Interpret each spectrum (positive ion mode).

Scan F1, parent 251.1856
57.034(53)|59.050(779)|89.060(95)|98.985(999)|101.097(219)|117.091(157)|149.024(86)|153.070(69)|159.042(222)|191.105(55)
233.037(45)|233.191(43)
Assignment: Ion C12H27O5+, likely [M+H]+ of C12H26O5; structure open. The spectrum may be mixed. Retention 23.6 min. Collision energy 27.5.

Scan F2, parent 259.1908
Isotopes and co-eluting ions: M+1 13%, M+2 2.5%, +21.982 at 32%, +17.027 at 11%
57.071(110) "C4H9+"|101.060(366) "C5H9O2+"|111.045(467) "C6H7O2+"|129.019(385)|129.055(999) "C6H9O3+"|147.065(344) "C6H11O4+"|167.073(48)|171.102(116) "C9H15O3+"|185.118(125) "C10H17O3+"|189.112(71) "C9H17O4+"
245.175(96) "C13H25O4+"
Assignment: Ion C14H27O4+, likely [M+H]+ of C14H26O4; structure open. Confidence 1.00. Retention 23.6 min. Collision energy 27.5.
Chance of each structure for C14H26O4 [M+H]+: Diisobutyl adipate, CC(C)COC(=O)CCCCC(=O)OCC(C)C, p=30%; dibutyladipate, CCCCOC(=O)CCCCC(=O)OCCCC, p=21%; not listed, p=49%

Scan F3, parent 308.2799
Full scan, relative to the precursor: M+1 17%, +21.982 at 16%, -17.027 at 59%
57.071(231) "C4H9+"|59.050(74) "C3H7O+"|71.086(311) "C5H11+"|73.039(44)|85.102(234) "C6H13+"|89.060(941)|97.006(88)|99.118(42) "C7H15+"|101.060(287) "C5H9O2+"|102.128(47)
107.071(109) "C4H11O3+"|110.097(56)|112.104(42)|133.086(263)|141.164(50) "C10H21+"|143.916(43)|149.118(88) "C7H17O3+"|151.097(999) "C6H15O4+"|164.921(93)|244.025(43)
248.201(116)|291.252(43)
Assignment: [M+NH4]+ of C16H34O4; a weak lead is 2-[2-(2-decoxyethoxy)ethoxy]ethanol, CCCCCCCCCCOCCOCCOCCO or something close to it. Class: Organooxygen compounds. Confidence 0.51. Retention 23.7 min. Collision energy 27.5.
Chance of each structure for C16H34O4 [M+NH4]+: 2-[2-(2-decoxyethoxy)ethoxy]ethanol, CCCCCCCCCCOCCOCCOCCO, p=39%; 2-[2-(2-decan-2-yloxyethoxy)ethoxy]ethanol, CCCCCCCCC(C)OCCOCCOCCO, p=18%; not listed, p=43%

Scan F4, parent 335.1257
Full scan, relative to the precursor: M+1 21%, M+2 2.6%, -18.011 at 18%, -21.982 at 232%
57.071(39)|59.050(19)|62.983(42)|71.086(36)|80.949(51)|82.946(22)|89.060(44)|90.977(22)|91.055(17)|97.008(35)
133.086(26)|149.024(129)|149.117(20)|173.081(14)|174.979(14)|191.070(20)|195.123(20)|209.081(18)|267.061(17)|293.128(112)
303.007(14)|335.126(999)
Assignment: Ion formula C19H20NaO4+; adduct and structure open. This ion alone may not settle the call. Retention 23.7 min. Collision energy 27.5.

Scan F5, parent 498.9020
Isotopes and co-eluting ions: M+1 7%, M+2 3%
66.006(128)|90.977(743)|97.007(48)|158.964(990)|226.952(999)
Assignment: Probably not a sample metabolite as such: salt cluster ion, C7H3O10F6Na6+. Confidence 0.96. Retention 23.7 min. Collision energy 27.5.

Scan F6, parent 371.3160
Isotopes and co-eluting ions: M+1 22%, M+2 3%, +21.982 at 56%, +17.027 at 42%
57.071(224) "C4H9+ (*CCCC)"|71.086(311) "C5H11+"|73.047(56)|82.946(54)|91.058(154)|97.006(44)|101.060(363) "C5H9O2+"|107.967(48)|111.045(367) "C6H7O2+"|129.055(999) "C6H9O3+"
133.105(41)|147.065(927) "C6H11O4+"|171.102(287) "C9H15O3+"|189.113(74) "C9H17O4+"|231.159(59) "C12H23O4+"|285.010(88)|329.085(98)|355.071(63)
Assignment: Likely Di(2-ethylhexyl) adipate, CCCCC(CC)COC(=O)CCCCC(=O)OCC(CC)CCCC (C22H42O4, [M+H]+). Confidence 0.86. Retention 23.7 min. Collision energy 27.5.
Chance of each structure for C22H42O4 [M+H]+: Di(2-ethylhexyl) adipate, CCCCC(CC)COC(=O)CCCCC(=O)OCC(CC)CCCC, p=86%; not listed, p=14%

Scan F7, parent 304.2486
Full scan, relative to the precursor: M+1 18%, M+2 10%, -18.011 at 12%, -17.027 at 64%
69.071(202) "C5H9+"|82.946(45)|111.117(999) "C8H15+"|199.170(80) "C12H23O2+"|203.128(40) "C10H19O4+"
Assignment: Likely 2,2,4-Trimethyl-1,3-pentadienol diisobutyrate, CC(C)C(=O)OCC(C)(C)C(OC(=O)C(C)C)C(C)C (C16H30O4, [M+NH4]+). Confidence 0.88. Retention 23.7 min. Collision energy 27.5.
Chance of each structure for C16H30O4 [M+NH4]+: 2,2,4-Trimethyl-1,3-pentadienol diisobutyrate, CC(C)C(=O)OCC(C)(C)C(OC(=O)C(C)C)C(C)C, p=88%; (3-butanoyloxy-2,2,4-trimethylpentyl) butanoate, CCCC(=O)OCC(C)(C)C(OC(=O)CCC)C(C)C, p=4%; not listed, p=8%

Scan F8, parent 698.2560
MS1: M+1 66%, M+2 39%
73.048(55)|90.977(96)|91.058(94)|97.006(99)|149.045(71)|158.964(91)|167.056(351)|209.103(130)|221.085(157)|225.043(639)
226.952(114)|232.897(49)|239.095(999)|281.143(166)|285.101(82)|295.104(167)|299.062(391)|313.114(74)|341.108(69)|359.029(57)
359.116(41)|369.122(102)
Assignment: Reads as siloxane background ion. Confidence 0.95. Retention 23.7 min. Collision energy 27.5.

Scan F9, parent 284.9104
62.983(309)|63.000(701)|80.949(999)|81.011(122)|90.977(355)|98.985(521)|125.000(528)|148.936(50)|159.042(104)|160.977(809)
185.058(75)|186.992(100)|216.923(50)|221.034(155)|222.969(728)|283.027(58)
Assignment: Reads as inorganic or metal-containing ion. This scan alone may not settle the call. Confidence 0.78. The spectrum may be mixed. Retention 23.8 min. Collision energy 27.5.

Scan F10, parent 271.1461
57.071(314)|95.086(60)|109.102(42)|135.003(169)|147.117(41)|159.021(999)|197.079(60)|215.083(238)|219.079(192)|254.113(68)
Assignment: Fragments with one fitting formula: 95.086 C7H11+. The spectrum may be mixed. Retention 23.8 min. Collision energy 27.5.

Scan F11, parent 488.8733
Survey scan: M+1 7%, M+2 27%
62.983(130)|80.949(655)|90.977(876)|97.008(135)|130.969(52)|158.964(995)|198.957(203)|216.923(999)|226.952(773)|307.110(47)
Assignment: Reads as inorganic or metal-containing ion. Confidence 0.80. Retention 23.8 min. Collision energy 27.5.

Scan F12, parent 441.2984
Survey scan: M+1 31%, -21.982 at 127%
59.061(30)|89.060(43)|97.006(60)|97.008(84)|102.054(31)|123.042(56) "C5H8NaO2+"|169.000(49)|315.157(127) "C17H24NaO4+"|366.284(38)|441.298(999) "C26H42NaO4+ precursor"
Assignment: [M+Na]+ of C26H42O4; probably Diisononyl phthalate, CC(C)CCCCCCOC(=O)c1ccccc1C(=O)OCCCCCCC(C)C or a near isomer. Confidence 0.76. Retention 23.8 min. Collision energy 27.5.
Chance of each structure for C26H42O4 [M+Na]+: Diisononyl phthalate, CC(C)CCCCCCOC(=O)c1ccccc1C(=O)OCCCCCCC(C)C, p=25%; Dinonyl phthalate, CCCCCCCCCOC(=O)c1ccccc1C(=O)OCCCCCCCCC, p=17%; Bis(3,5,5-trimethylhexyl) phthalate, CC(CCOC(=O)c1ccccc1C(=O)OCCC(C)CC(C)(C)C)CC(C)(C)C, p=16%; bis(2,4-dimethylheptyl) benzene-1,2-dicarboxylate, CCCC(C)CC(C)COC(=O)c1ccccc1C(=O)OCC(C)CC(C)CCC, p=3%; not listed, p=39%

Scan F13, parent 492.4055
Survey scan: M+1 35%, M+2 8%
74.097(42)|97.008(136)|102.128(999)|107.050(132) "C7H7O+"|149.060(120) "C9H9O2+"|163.112(41) "C11H15O+"
Assignment: Best ion formula, uncertain: C30H54NO4+. Confidence 0.88. Retention 23.9 min. Collision energy 27.5.

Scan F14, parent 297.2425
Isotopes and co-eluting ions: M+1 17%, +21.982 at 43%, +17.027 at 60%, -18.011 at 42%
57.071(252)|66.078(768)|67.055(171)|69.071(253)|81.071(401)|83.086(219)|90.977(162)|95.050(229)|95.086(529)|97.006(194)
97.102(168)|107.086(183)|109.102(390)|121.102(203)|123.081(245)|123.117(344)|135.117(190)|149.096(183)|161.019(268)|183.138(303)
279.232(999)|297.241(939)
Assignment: Losses from the precursor: H2O to 279.232. Fragments with one fitting formula: 135.117 C10H15+, 123.117 C9H15+, 123.081 C8H11O+, 121.102 C9H13+, 109.102 C8H13+, 107.086 C8H11+, 97.102 C7H13+, 95.086 C7H11+, 95.050 C6H7O+. Retention 23.9 min. Collision energy 27.5.

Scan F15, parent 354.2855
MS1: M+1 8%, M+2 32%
59.050(129) "C3H7O+"|80.949(61)|82.946(279)|87.045(119) "C4H7O2+"|88.113(97)|90.977(291)|101.097(43) "C6H13O+"|102.128(47)|103.076(999) "C5H11O2+"|119.071(49) "C5H11O3+"
158.964(114)|163.133(49) "C8H19O3+"
Assignment: Tentatively CCCCOCCOCCOCOCCOCCOCCCC (C17H36O6, [M+NH4]+). Confidence 0.61. Retention 23.9 min. Collision energy 27.5.
Chance of each structure for C17H36O6 [M+NH4]+: CCCCOCCOCCOCOCCOCCOCCCC, p=61%; not listed, p=39%

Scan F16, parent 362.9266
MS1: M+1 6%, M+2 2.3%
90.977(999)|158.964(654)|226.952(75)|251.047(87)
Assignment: Probably not a sample metabolite as such: salt cluster ion, C5H5O10Na6+. Confidence 0.94. Retention 23.9 min. Collision energy 27.5.

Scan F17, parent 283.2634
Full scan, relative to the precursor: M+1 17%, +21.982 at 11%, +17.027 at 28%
57.071(211) "C4H9+"|67.055(86) "C5H7+"|69.071(226) "C5H9+"|71.050(99) "C4H7O+"|71.086(99) "C5H11+"|81.071(344) "C6H9+"|83.086(226) "C6H11+"|85.065(95) "C5H9O+"|89.060(216)|95.086(515) "C7H11+"
97.007(116)|97.102(215) "C7H13+"|107.086(85) "C8H11+"|109.102(322) "C8H13+"|121.102(135) "C9H13+"|123.117(184) "C9H15+"|133.086(141)|135.117(202) "C10H15+"|147.998(96)|149.133(133) "C11H17+"
247.243(131) "C18H31+"|283.264(999) "C18H35O2+ precursor"
Assignment: Ion C18H35O2+, likely [M+H]+ of C18H34O2; structure open. Confidence 0.80. Retention 23.9 min. Collision energy 27.5.

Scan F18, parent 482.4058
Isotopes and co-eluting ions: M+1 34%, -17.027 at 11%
65.935(237)|65.937(54)|82.946(72)|87.081(53) "C5H11O+"|89.060(999)|90.977(86)|97.007(95)|107.071(65) "C4H11O3+"|133.086(920)|149.118(108) "C7H17O3+"
177.113(292)|195.123(67) "C8H19O5+"|226.952(42)|283.176(409) "C12H27O7+"
Assignment: Ion C25H56NO7+, likely [M+NH4]+ of C25H52O7; structure open. Class: Organooxygen compounds. Confidence 0.89. Retention 23.9 min. Collision energy 27.5.
Chance of each structure for C25H52O7 [M+NH4]+: CCCCCCCCCCCCCOCCOCCOCCOCCOCCOCCO, p=27%; CCCCCCCCCCCC(C)OCCOCCOCCOCCOCCOCCO (in silico), p=8%; not listed, p=65%

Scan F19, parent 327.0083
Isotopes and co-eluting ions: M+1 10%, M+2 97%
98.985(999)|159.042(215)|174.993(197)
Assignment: Best ion formula, uncertain: C9H19Cl3O4P+. Retention 23.9 min. Collision energy 27.5.

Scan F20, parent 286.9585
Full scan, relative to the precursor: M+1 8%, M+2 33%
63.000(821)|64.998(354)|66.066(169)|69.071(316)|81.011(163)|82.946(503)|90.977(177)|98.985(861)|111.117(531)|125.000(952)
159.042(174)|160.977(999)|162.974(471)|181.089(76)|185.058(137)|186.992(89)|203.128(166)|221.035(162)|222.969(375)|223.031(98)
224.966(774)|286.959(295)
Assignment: [M+H]+ of C6H12Cl3O4P: Tris(2-chloroethyl) phosphate, O=P(OCCCl)(OCCCl)OCCCl. The selected precursor is its M+2 isotope peak. Confidence 0.92. Retention 23.9 min. Collision energy 27.5.

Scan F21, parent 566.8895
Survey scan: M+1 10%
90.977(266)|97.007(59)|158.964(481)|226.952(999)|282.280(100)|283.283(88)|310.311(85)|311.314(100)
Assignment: Probably not a sample metabolite as such: salt cluster ion, C8O8F12Na5+. Confidence 0.82. Retention 23.9 min. Collision energy 27.5.

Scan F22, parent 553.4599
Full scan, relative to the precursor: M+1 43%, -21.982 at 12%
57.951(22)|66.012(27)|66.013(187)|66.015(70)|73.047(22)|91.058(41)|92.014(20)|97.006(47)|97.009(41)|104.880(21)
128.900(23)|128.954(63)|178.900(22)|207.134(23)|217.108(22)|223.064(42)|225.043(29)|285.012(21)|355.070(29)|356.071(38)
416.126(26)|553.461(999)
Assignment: Ion formula C35H62NaO3+; adduct and structure open. This ion alone may not settle the call. Retention 23.9 min. Collision energy 27.5.

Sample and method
Source: Homo sapiens
Instrument: Thermo Q Exactive Orbitrap
Time: day 0
Extract: ACN phase
Strain: TERT-hWA
Material: Adipocyte spheroids
Treatment: adipogenic differentiation cocktail
Method: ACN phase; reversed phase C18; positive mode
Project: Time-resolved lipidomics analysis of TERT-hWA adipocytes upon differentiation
